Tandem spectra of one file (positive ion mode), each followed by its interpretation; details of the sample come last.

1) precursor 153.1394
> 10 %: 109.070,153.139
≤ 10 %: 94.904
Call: Tentative composition C9H17N2+. A better scan would help confirm this. RT = 13.8 min

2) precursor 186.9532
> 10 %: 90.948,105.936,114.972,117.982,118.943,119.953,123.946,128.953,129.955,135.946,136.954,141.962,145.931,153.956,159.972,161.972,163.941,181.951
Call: Reads as inorganic or metal-containing ion. A better scan would help confirm this. Estimated probability 0.78. RT = 15.0 min

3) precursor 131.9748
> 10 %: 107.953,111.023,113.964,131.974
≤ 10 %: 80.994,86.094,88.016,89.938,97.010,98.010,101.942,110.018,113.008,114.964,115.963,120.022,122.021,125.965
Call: Reads as inorganic or metal-containing ion. Estimated probability 0.80. RT = 14.9 min

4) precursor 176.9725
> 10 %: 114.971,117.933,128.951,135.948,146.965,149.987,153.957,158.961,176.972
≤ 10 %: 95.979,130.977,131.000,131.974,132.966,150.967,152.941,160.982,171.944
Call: Tentative composition CH7O6P2+. RT = 14.9 min

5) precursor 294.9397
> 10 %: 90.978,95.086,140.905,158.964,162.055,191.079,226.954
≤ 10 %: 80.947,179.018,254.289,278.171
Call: Probably not a sample metabolite as such: salt cluster ion, C4O4F6Na3+. Estimated probability 0.97. RT = 14.0 min

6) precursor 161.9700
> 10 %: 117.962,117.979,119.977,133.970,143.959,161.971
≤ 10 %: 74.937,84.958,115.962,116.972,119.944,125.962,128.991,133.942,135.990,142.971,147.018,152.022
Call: Reads as inorganic or metal-containing ion. A better scan would help confirm this. Estimated probability 0.77. RT = 14.7 min

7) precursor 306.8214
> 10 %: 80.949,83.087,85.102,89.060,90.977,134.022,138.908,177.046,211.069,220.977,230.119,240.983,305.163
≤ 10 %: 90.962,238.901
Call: Reads as inorganic or metal-containing ion. Estimated probability 0.80. RT = 14.0 min

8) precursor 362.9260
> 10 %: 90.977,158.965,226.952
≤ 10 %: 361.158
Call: Reads as inorganic or metal-containing ion. Estimated probability 0.80. RT = 14.6 min

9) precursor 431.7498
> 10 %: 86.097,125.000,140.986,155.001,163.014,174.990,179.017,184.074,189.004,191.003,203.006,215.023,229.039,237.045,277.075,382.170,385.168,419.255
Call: Formula: undetermined. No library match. RT = 14.7 min

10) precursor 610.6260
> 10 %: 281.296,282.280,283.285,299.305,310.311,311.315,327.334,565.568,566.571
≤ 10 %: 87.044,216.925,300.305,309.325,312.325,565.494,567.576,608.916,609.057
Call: Mass differences fit C2H7N to 565.568. Ranked ion formulas (unconfirmed): C38H80N3O2+ (score 0.34, explains 68%). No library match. RT = 14.1 min

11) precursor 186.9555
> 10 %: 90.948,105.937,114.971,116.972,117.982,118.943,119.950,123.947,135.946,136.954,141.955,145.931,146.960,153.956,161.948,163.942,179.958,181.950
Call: Reads as inorganic or metal-containing ion. Estimated probability 0.80. RT = 15.0 min

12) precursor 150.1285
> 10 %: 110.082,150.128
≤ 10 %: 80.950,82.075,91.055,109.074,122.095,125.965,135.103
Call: Tentative composition C10H16N+. RT = 14.6 min

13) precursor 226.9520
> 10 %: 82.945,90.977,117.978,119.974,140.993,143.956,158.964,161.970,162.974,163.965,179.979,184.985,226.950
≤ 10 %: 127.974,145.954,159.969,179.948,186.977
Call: Reads as inorganic or metal-containing ion. A better scan would help confirm this. Estimated probability 0.78. RT = 13.7 min

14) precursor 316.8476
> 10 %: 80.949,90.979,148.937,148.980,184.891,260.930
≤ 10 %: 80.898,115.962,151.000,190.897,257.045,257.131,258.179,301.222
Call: Reads as inorganic or metal-containing ion. Estimated probability 0.80. RT = 14.4 min

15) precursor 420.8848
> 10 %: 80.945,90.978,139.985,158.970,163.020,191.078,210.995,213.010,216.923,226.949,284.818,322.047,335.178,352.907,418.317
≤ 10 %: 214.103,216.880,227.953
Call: Reads as inorganic or metal-containing ion. A better scan would help confirm this. Estimated probability 0.76. RT = 14.6 min

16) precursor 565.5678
> 10 %: 281.296 [C18H37N2+],282.279 [C18H36NO+],283.283,299.308 [C18H39N2O+],309.326 [C20H41N2+],310.312 [C20H40NO+],311.316,327.342,562.323,565.566 [C36H73N2O2+ precursor]
≤ 10 %: 226.948,270.978,282.220,284.977,300.309,310.250,328.339,563.350
Call: [M+H]+ of C36H72N2O2; probably N-[2-(hexadecanoylamino)ethyl]octadecanamide, CCCCCCCCCCCCCCCCCC(=O)NCCNC(=O)CCCCCCCCCCCCCCC or a near isomer. A better scan would help confirm this. Estimated probability 0.74. RT = 14.0 min.
Chance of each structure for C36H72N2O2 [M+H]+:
- 74% N-[2-(hexadecanoylamino)ethyl]octadecanamide, CCCCCCCCCCCCCCCCCC(=O)NCCNC(=O)CCCCCCCCCCCCCCC
- 26% not listed

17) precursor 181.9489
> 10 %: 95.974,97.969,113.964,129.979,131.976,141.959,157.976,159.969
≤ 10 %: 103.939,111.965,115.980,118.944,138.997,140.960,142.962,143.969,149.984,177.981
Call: Reads as inorganic or metal-containing ion. Estimated probability 0.80. RT = 15.0 min

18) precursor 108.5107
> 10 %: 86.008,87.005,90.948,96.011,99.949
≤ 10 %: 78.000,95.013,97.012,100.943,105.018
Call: Formula: undetermined. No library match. RT = 15.0 min

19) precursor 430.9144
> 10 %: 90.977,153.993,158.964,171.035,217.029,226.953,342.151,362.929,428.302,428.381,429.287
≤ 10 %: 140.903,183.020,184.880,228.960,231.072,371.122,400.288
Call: Reads as inorganic or metal-containing ion. A better scan would help confirm this. Estimated probability 0.78. RT = 14.6 min

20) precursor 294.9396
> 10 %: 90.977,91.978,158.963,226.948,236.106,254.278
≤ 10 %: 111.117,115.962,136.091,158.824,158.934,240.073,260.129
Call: Reads as inorganic or metal-containing ion. Estimated probability 0.80. RT = 14.6 min

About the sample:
Sample origin: Mus musculus
MS platform: Bruker impact HD (Q-TOF)
Material: serum
Time: embryonic day 17.5
Project: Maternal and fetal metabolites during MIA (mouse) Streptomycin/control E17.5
